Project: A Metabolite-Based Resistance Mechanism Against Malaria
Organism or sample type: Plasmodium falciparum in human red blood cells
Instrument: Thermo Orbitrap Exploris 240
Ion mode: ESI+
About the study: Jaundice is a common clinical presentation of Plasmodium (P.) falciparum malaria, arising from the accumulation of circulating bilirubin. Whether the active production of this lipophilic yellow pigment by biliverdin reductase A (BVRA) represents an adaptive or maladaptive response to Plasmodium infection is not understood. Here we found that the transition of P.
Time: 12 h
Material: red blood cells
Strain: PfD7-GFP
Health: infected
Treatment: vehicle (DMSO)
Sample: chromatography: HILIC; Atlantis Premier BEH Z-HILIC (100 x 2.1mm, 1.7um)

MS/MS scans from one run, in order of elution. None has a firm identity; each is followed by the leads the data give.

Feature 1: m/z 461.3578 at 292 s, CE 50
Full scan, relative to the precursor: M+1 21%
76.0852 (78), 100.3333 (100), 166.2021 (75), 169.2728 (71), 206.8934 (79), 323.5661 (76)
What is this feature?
Tentative composition C24H49N2O6+. A better scan would help confirm this. Some main peaks are unassigned, so the spectrum may be mixed.

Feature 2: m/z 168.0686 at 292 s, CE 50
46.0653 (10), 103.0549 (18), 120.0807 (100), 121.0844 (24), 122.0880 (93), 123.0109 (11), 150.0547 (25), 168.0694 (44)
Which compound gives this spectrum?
Tentative composition C5H14NO3S+. The call may need more than this one scan. Some main peaks are unassigned, so the spectrum may be mixed. The spectrum may be mixed.

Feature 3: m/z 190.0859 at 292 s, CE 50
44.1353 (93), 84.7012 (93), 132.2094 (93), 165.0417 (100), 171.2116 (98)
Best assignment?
Composition C11H12NO2+; not identified further. A better scan would help confirm this. Some main peaks are unassigned, so the spectrum may be mixed. The spectrum may be mixed.

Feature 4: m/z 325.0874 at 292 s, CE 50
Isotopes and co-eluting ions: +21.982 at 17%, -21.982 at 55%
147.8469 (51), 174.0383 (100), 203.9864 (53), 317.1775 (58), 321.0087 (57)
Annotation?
Composition C10H10N10NaO2+; not identified further. Another ion of the same compound would help confirm this. Some main peaks are unassigned, so the spectrum may be mixed.

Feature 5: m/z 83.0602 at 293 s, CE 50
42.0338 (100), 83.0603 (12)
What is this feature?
Composition C4H7N2+; not identified further. A better scan would help confirm this. Confidence 0.98.
Assigned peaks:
83.0603: precursor
42.0338: C2H4N+ (loss of C2H3N)

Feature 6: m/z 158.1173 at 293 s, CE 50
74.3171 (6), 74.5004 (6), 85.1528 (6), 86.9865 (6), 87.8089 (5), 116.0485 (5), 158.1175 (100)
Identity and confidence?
Composition C8H16NO2+; not identified further. A better scan would help confirm this.

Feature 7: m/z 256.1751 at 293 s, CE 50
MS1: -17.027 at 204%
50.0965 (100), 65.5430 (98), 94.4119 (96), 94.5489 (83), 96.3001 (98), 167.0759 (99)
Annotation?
Tentative composition C10H26NO6+. Another ion of the same compound would help confirm this. Some main peaks are unassigned, so the spectrum may be mixed.

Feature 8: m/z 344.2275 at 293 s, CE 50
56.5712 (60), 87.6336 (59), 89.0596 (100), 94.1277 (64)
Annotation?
Tentative composition C14H34NO8+. A better scan would help confirm this. Some main peaks are unassigned, so the spectrum may be mixed.
